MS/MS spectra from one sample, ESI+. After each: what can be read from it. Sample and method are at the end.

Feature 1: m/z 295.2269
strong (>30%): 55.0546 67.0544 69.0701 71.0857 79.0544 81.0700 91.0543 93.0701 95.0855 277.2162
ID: Mass differences fit H2O to 277.2162. Fragments: 277.2162 C18H29O2+, 81.0700 C6H9+. Tentatively the lipid FA 18:3;O (C18H30O3, [M+H]+). Retention time: 6.1 min.

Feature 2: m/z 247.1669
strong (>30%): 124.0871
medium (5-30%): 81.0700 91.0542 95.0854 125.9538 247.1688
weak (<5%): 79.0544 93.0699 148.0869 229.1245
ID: Fragment formulas: 124.0871 C6H10N3+, 95.0854 C7H11+, 91.0542 C7H7+, 81.0700 C6H9+. Best ion formula, uncertain: C12H19N6+. Retention time: 6.0 min.

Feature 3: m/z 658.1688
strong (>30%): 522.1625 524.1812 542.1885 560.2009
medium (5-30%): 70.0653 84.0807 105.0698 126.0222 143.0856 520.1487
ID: Fragments with one fitting formula: 143.0856 C11H11+, 105.0698 C8H9+, 84.0807 C5H10N+, 70.0653 C4H8N+. No formula scored well. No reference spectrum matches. Retention time: 6.0 min.

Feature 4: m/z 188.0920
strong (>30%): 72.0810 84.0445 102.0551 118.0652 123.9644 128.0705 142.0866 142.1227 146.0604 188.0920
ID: Mass differences fit CH2O2 to 142.0866, C2H4O2 to 128.0705. Peaks explained: 142.0866 C7H12NO2+, 128.0705 C6H10NO2+, 84.0445 C4H6NO+. Best ion formula, uncertain: C8H14NO4+. Retention time: 5.8 min.

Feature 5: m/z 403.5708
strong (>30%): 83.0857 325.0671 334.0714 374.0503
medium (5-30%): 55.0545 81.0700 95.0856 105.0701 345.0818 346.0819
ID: Fragments with one fitting formula: 105.0701 C8H9+, 95.0856 C7H11+, 83.0857 C6H11+, 81.0700 C6H9+, 55.0545 C4H7+. No formula scored well. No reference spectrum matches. Retention time: 5.9 min.

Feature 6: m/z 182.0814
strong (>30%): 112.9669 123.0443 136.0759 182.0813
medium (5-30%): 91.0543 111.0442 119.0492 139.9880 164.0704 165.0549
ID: Mass differences fit NH3 to 165.0549, H2O to 164.0704, CH2O2 to 136.0759. Likely formula C9H11NO3 ([M+H]+, ion C9H12NO3+). Retention time: 5.7 min.
Possible structures for C9H11NO3 [M+H]+ (probability): Tyrosine, NC(Cc1ccc(O)cc1)C(=O)O: 0.11 | not listed: 0.89

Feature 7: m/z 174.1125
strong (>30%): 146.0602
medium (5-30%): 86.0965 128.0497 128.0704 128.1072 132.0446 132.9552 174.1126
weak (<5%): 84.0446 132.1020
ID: Mass differences fit CH2O2 to 128.1072. Assigned ions: 128.1072 C7H14NO+, 128.0704 C6H10NO2+, 86.0965 C5H12N+. Likely formula C8H15NO3 ([M+H]+, ion C8H16NO3+). Much of the strong signal is not assigned to this ion. Retention time: 6.0 min.

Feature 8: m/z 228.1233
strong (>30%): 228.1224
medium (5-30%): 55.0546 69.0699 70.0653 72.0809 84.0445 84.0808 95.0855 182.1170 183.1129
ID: Mass differences fit CH2O2 to 182.1170. Fragments: 182.1170 C10H16NO2+, 84.0808 C5H10N+, 72.0809 C4H10N+, 70.0653 C4H8N+. Ion formula C11H18NO4+; adduct and structure open. Retention time: 6.0 min.

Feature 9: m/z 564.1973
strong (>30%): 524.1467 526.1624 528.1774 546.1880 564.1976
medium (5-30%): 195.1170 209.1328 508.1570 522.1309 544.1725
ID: Mass differences fit H2O to 546.1880, 2 H2O to 528.1774. Candidate ion formulas, none certain: C27H35NO10P+ (score 0.57, explains 80%); C29H30N3O9+ (score 0.36, explains 77%). If right, neutral C27H34NO10P, [M+H]+. Under C27H35NO10P+: main product ions: 546.1880 C27H33NO9P+, 528.1774 C27H31NO8P+. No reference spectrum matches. Retention time: 5.8 min.

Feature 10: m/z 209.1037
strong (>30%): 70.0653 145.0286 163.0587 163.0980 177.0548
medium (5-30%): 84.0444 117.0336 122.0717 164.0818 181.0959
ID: Mass differences fit CH3NO to 164.0818, CH2O2 to 163.0980. Peaks explained: 163.0980 C8H11N4+, 122.0717 C6H8N3+, 70.0653 C4H8N+. Ion formula C9H13N4O2+; adduct and structure open. Retention time: 4.8 min.
Possible structures for C9H14N4O3 [M+H-H2O]+ (probability): Carnosine, NCCC(=O)NC(Cc1cnc[nH]1)C(=O)O: 0.30 | not listed: 0.70

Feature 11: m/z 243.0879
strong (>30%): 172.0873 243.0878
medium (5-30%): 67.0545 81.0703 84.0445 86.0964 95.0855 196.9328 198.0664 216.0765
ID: Mass differences fit HCN to 216.0765, CH3NO to 198.0664. Fragments: 216.0765 C11H10N3O2+, 198.0664 C11H8N3O+, 172.0873 C10H10N3+, 84.0445 C4H6NO+, 67.0545 C5H7+. Tentatively lumichrome, Cc1cc2nc3[nH]c(=O)[nH]c(=O)c3nc2cc1C (C12H10N4O2, [M+H]+). Retention time: 6.5 min.

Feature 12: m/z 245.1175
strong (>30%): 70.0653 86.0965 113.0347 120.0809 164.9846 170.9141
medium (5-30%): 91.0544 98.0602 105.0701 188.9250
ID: Fragments with one fitting formula: 120.0809 C8H10N+, 105.0701 C8H9+, 98.0602 C5H8NO+, 91.0544 C7H7+, 86.0965 C5H12N+, 70.0653 C4H8N+. No formula scored well. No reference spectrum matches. Retention time: 6.8 min.

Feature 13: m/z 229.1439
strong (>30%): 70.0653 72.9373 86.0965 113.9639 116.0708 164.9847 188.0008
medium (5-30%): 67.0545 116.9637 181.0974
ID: Fragments with one fitting formula: 86.0965 C5H12N+, 70.0653 C4H8N+, 67.0545 C5H7+. No formula scored well. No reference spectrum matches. Retention time: 6.2 min.

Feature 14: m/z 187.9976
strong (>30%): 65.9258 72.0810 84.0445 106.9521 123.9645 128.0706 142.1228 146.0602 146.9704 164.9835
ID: No formula scored well. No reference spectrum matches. Retention time: 5.9 min.

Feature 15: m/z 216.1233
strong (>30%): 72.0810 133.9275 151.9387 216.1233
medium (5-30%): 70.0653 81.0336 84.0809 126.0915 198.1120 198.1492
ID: Mass differences fit H2O to 198.1120, C5H8O4 to 84.0809, C6H10O4 to 70.0653. Main product ions: 198.1120 C10H16NO3+, 84.0809 C5H10N+, 72.0810 C4H10N+. Best ion formula, uncertain: C10H18NO4+. Retention time: 6.1 min.

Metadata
Sample origin: Mus musculus
Acquired on: Q Exactive
Material: colon contents
Method: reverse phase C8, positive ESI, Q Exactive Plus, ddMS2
Time: 12 days post infection
Treatment: Trypanosoma cruzi infection
Title: Mice GIMap Large-Intestine Positive
Accession: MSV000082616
